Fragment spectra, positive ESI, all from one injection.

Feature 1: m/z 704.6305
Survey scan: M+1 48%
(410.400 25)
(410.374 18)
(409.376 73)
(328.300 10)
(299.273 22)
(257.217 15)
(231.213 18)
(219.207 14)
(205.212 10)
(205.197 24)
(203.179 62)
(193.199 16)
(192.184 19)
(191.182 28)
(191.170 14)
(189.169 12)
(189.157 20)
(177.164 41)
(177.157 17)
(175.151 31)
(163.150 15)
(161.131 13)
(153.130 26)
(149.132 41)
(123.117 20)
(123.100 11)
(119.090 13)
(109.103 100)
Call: Composition C48H82NO2+; not identified further. This scan alone may not settle the call. Some main peaks are unassigned, so the spectrum may be mixed. Observed at 8.6 min. Energy setting: 20.

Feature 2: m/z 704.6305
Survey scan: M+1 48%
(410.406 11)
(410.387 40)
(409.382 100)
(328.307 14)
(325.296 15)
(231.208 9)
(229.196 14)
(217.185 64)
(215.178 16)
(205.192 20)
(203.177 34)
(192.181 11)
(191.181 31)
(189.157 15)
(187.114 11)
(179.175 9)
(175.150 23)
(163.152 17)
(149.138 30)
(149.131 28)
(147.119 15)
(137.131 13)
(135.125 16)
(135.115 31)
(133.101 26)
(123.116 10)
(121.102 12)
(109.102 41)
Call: C48H82NO2+; most likely C48H78O2 as [M+NH4]+. No structure assigned. Class: Steroids and steroid derivatives. Observed at 8.7 min. Energy setting: 20.
Structure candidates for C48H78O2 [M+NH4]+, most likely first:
- CCCCCC=CCC=CCC=CCCCCCCC(=O)OC1CCC2(C)C(=CCC3C2CCC2(C)C(C(C)C=CC(C)C(C)C)CCC32)C1: 0.31
- CCC=CCC=CCC=CCC=CCCCCCC(=O)OC1CCC2(C)C(=CCC3C2CCC2(C)C(C(C)CCC(CC)C(C)C)CCC32)C1: 0.12
- CCC=CCC=CCC=CCCCCCCCCC(=O)OC1CCC2(C)C(=CCC3C2CCC2(C)C(C(C)C=CC(CC)C(C)C)CCC32)C1: 0.05
- other: 0.52
Peak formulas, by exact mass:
- m/z 409.382 C30H49+
- m/z 229.196 C17H25+
- m/z 215.178 C16H23+
- m/z 191.181 C14H23+
- m/z 187.114 C13H15O+
- m/z 149.131 C11H17+
- m/z 147.119 C11H15+
- m/z 137.131 C10H17+
- m/z 135.115 C10H15+
- m/z 133.101 C10H13+
- m/z 123.116 C9H15+
- m/z 109.102 C8H13+

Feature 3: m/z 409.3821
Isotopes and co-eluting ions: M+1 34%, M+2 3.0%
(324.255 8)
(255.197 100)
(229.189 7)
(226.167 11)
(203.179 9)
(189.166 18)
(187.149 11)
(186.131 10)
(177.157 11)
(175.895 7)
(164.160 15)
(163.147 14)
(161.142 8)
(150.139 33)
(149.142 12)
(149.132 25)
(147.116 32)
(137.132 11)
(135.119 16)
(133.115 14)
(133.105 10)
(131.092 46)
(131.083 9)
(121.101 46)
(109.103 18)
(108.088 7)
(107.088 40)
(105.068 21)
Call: Best ion formula, uncertain: C30H49+. This scan alone may not settle the call. Some main peaks are unassigned, so the spectrum may be mixed. Observed at 8.7 min. Energy setting: 20.

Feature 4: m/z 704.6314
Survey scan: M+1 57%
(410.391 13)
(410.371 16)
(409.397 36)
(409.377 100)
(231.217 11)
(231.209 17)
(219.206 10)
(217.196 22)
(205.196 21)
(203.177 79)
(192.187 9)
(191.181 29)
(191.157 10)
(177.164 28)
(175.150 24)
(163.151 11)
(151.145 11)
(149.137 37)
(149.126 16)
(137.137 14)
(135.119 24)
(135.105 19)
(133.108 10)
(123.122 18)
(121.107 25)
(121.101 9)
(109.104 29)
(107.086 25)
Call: Composition C48H82NO2+; not identified further. This scan alone may not settle the call. Some main peaks are unassigned, so the spectrum may be mixed. Observed at 8.7 min. Energy setting: 20.

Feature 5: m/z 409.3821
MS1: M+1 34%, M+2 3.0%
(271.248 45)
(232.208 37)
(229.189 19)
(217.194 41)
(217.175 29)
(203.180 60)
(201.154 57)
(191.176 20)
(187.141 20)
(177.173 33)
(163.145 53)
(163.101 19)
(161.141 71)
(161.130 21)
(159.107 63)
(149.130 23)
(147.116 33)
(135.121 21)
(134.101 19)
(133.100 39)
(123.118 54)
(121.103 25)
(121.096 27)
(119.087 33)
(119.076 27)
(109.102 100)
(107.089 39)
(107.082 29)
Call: Best ion formula, uncertain: C30H49+. Possibly formed in the source. Some main peaks are unassigned, so the spectrum may be mixed. Observed at 8.7 min. Energy setting: 20.

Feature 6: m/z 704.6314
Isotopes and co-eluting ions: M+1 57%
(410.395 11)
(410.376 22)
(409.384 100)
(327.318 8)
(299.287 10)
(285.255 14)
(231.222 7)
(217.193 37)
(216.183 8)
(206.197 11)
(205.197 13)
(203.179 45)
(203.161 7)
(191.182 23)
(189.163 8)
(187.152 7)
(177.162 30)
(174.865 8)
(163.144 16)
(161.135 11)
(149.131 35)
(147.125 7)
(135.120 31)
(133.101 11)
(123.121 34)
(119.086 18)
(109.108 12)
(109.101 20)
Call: Best ion formula, uncertain: C48H82NO2+. Observed at 8.7 min. Energy setting: 20.
Peak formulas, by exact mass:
- m/z 410.376 C29H48N+
- m/z 409.384 C30H49+
- m/z 285.255 C21H33+
- m/z 217.193 C16H25+
- m/z 205.197 C15H25+
- m/z 203.179 C15H23+
- m/z 189.163 C14H21+
- m/z 177.162 C13H21+
- m/z 149.131 C11H17+
- m/z 133.101 C10H13+
- m/z 119.086 C9H11+
- m/z 109.101 C8H13+

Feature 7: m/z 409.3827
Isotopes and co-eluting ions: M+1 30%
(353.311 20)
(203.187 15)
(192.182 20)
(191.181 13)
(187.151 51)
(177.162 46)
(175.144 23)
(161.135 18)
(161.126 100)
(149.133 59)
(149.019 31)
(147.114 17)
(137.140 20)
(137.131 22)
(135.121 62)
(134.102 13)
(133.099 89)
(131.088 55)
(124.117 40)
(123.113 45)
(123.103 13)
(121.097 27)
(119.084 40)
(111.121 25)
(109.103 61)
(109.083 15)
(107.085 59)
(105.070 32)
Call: Best ion formula, uncertain: C30H49+. Possibly formed in the source. Some main peaks are unassigned, so the spectrum may be mixed. Observed at 8.7 min. Energy setting: 20.

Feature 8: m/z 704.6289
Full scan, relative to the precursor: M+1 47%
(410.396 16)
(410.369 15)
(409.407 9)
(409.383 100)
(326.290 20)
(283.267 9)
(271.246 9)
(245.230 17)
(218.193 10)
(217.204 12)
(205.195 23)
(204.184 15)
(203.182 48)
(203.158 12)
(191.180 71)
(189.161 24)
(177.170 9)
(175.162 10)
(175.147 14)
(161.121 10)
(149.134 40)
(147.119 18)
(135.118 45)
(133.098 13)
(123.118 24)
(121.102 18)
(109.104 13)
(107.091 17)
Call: C48H82NO2+; most likely C48H78O2 as [M+NH4]+. No structure assigned. This scan alone may not settle the call. Observed at 8.7 min. Energy setting: 20.
Structure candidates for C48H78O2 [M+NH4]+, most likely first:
- CCC=CCC=CCC=CCCCCCCCC(=O)OC1CCC2(C)C3=C(CCC2C1(C)C)C1(C)CCC(C(C)CCC=C(C)C)C1(C)CC3: 0.13
- CCC=CCC=CCC=CCCCCCCCC(=O)OC1CCC23CC24CCC2(C)C(C(C)CCC=C(C)C)CCC2(C)C4CCC3C1(C)C: 0.08
- CCC=CCC=CCC=CCCCCCCCC(=O)OC1CCC2(C)C(CCC3(C)C2CC=C2C4C(C)C(C)CCC4(C)CCC23C)C1(C)C: 0.04
- other: 0.75
Peak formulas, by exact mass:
- m/z 410.396 C26H52NO2+
- m/z 409.407 C27H53O2+
- m/z 409.383 C30H49+
- m/z 205.195 C15H25+
- m/z 191.180 C14H23+
- m/z 175.147 C13H19+
- m/z 149.134 C11H17+
- m/z 147.119 C11H15+
- m/z 135.118 C10H15+
- m/z 123.118 C9H15+

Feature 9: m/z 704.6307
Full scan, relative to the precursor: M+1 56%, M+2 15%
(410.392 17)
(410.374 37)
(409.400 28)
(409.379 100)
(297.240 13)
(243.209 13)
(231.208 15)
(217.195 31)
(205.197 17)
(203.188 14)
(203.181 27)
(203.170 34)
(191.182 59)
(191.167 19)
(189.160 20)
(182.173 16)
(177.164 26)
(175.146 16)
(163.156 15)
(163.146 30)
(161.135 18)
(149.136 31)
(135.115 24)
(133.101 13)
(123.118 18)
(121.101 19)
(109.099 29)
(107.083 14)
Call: Best ion formula, uncertain: C48H82NO2+. Observed at 8.7 min. Energy setting: 20.
Peak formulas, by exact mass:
- m/z 410.374 C29H48N+
- m/z 409.400 C27H53O2+
- m/z 409.379 C30H49+
- m/z 243.209 C18H27+
- m/z 217.195 C16H25+
- m/z 203.181 C15H23+
- m/z 177.164 C13H21+
- m/z 175.146 C13H19+
- m/z 133.101 C10H13+
- m/z 123.118 C9H15+

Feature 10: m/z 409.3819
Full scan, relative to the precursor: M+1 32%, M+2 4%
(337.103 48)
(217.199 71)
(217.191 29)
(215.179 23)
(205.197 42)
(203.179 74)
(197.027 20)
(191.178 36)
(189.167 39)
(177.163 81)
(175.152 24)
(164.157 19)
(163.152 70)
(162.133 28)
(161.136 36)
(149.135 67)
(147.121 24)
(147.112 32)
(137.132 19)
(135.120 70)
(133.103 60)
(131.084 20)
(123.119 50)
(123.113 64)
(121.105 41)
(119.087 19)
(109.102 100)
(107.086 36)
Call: Best ion formula, uncertain: C30H49+. Possibly formed in the source. Some main peaks are unassigned, so the spectrum may be mixed. Observed at 8.7 min. Energy setting: 20.

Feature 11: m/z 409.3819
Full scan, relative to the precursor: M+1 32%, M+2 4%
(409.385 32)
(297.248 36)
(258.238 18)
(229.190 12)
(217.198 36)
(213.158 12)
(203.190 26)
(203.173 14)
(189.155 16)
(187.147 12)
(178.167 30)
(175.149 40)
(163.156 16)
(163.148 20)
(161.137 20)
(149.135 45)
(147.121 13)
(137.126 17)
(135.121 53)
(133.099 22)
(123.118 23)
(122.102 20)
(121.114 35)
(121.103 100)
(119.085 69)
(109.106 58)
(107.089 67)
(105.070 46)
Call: Best ion formula, uncertain: C30H49+. Possibly formed in the source. Some main peaks are unassigned, so the spectrum may be mixed. Observed at 8.7 min. Energy setting: 20.

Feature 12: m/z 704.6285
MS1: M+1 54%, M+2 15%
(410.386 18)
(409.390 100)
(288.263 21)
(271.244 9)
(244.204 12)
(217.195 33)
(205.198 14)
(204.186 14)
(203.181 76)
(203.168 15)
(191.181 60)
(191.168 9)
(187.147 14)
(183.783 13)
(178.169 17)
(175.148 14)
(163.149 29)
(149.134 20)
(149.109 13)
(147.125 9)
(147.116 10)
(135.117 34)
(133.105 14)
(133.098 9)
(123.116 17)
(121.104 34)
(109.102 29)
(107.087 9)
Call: Best ion formula, uncertain: C48H82NO2+. This scan alone may not settle the call. Observed at 8.7 min. Energy setting: 20.
Peak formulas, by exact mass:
- m/z 271.244 C20H31+
- m/z 244.204 C17H26N+
- m/z 217.195 C16H25+
- m/z 203.181 C15H23+
- m/z 191.181 C14H23+
- m/z 187.147 C14H19+
- m/z 175.148 C13H19+
- m/z 163.149 C12H19+
- m/z 149.134 C11H17+
- m/z 147.116 C11H15+
- m/z 135.117 C10H15+
- m/z 123.116 C9H15+
- m/z 109.102 C8H13+
- m/z 107.087 C8H11+

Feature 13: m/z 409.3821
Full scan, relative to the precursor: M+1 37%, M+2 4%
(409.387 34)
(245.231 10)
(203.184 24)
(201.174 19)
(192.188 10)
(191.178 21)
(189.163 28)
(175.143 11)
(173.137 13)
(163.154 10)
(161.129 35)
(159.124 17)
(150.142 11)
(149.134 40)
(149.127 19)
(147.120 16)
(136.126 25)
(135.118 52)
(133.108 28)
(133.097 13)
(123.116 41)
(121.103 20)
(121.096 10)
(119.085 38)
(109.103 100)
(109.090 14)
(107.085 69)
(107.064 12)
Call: Composition C30H49+; not identified further. Possibly formed in the source. Observed at 8.7 min. Energy setting: 20.

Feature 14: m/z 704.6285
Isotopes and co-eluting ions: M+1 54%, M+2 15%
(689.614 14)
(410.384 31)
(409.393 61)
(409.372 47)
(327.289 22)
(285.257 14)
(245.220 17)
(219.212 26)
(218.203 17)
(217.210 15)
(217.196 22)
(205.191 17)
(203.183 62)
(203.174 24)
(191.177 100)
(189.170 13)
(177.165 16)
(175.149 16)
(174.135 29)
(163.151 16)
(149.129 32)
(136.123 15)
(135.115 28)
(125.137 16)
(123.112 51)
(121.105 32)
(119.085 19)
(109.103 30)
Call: Composition C48H82NO2+; not identified further. This scan alone may not settle the call. Some main peaks are unassigned, so the spectrum may be mixed. Observed at 8.7 min. Energy setting: 20.

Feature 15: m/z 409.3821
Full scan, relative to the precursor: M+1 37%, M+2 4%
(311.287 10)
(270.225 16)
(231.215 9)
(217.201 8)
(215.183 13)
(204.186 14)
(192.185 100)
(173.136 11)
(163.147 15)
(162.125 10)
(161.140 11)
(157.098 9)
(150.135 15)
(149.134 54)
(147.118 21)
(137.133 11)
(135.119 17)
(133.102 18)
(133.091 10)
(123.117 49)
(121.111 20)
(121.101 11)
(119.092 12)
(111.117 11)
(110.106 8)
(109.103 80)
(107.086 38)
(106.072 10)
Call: Best ion formula, uncertain: C30H49+. Possibly formed in the source. Observed at 8.7 min. Energy setting: 20.
Peak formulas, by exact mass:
- m/z 163.147 C12H19+
- m/z 149.134 C11H17+
- m/z 147.118 C11H15+
- m/z 137.133 C10H17+
- m/z 133.102 C10H13+
- m/z 123.117 C9H15+
- m/z 111.117 C8H15+
- m/z 107.086 C8H11+

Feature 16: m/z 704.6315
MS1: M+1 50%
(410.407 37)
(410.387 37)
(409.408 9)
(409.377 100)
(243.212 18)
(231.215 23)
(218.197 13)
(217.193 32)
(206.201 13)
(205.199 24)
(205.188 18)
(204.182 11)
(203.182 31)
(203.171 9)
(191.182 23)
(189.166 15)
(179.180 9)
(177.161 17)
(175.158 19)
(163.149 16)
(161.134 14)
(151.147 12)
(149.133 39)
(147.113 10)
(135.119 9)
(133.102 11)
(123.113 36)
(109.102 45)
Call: Best ion formula, uncertain: C48H82NO2+. Some main peaks are unassigned, so the spectrum may be mixed. Observed at 8.7 min. Energy setting: 20.

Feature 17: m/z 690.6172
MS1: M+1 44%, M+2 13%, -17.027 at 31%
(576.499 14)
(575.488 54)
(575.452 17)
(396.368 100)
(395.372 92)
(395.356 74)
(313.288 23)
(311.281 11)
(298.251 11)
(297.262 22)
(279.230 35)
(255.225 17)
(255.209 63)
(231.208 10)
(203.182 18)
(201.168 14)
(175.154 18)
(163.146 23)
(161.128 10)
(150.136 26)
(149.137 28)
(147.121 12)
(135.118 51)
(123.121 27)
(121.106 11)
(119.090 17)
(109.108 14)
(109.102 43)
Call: Best ion formula, uncertain: C47H80NO2+. Class: Steroids and steroid derivatives. Observed at 8.7 min. Energy setting: 20.
Peak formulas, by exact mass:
- m/z 575.488 C40H63O2+
- m/z 395.372 C29H47+
- m/z 313.288 C23H37+
- m/z 298.251 C21H32N+
- m/z 279.230 C18H31O2+
- m/z 255.209 C19H27+
- m/z 135.118 C10H15+
- m/z 109.102 C8H13+

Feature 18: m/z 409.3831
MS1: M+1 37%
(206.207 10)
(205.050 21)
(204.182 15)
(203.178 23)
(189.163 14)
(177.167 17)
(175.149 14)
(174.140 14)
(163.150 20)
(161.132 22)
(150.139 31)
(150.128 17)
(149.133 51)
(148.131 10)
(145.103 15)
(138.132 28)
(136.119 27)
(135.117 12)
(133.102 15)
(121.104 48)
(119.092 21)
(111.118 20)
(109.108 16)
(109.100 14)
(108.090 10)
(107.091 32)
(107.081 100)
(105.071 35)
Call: Best ion formula, uncertain: C30H49+. Possibly formed in the source. Some main peaks are unassigned, so the spectrum may be mixed. Observed at 8.7 min. Energy setting: 20.

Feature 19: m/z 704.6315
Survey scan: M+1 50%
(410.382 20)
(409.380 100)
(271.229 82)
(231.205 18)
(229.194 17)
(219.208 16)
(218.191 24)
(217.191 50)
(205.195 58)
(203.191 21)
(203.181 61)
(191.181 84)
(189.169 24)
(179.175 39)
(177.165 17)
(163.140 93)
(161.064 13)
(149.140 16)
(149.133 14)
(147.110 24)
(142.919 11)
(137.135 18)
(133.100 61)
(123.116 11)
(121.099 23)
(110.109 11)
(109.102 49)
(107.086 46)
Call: Composition C48H82NO2+; not identified further. This scan alone may not settle the call. Observed at 8.7 min. Energy setting: 20.
Peak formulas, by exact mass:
- m/z 409.380 C30H49+
- m/z 229.194 C17H25+
- m/z 219.208 C16H27+
- m/z 218.191 C15H24N+
- m/z 205.195 C15H25+
- m/z 203.181 C15H23+
- m/z 191.181 C14H23+
- m/z 177.165 C13H21+
- m/z 149.133 C11H17+
- m/z 133.100 C10H13+
- m/z 123.116 C9H15+
- m/z 109.102 C8H13+
- m/z 107.086 C8H11+

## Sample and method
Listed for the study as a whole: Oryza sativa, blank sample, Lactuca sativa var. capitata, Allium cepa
Instrument: Waters Xevo G2 Q-Tof
Sample metadata: growth med: soil (promix and vermiculite); cultivar: Ebisu; organism: Cucurbita maxima; tissue: leaf, stem
Dataset: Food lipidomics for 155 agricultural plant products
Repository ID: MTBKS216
